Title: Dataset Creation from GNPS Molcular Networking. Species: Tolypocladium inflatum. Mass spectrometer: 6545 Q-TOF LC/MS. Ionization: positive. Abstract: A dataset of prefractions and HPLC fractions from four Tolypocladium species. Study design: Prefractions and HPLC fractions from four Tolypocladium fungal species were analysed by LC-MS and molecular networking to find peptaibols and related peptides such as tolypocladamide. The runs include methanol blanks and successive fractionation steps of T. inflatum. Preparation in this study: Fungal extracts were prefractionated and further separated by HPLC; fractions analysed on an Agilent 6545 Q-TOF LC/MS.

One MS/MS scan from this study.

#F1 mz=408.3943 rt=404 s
55.055[48.1] C4H7+
56.050[14.4] C3H6N+
57.069[8.1] C4H9+
58.065[11.3] C3H8N+
67.055[42.0] C5H7+
68.049[9.8] C4H6N+
69.070[37.5] C5H9+
72.081[100.0] C4H10N+
79.053[9.8] C6H7+
81.001[7.6]
81.069[30.1]
83.084[8.5]
84.081[18.7] C5H10N+
91.056[8.5]
95.086[18.2] C7H11+
105.071[7.3]
112.114[8.9]
126.111[10.2]
Identity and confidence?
Likely formula C25H49N3O ([M+H]+, ion C25H50N3O+).
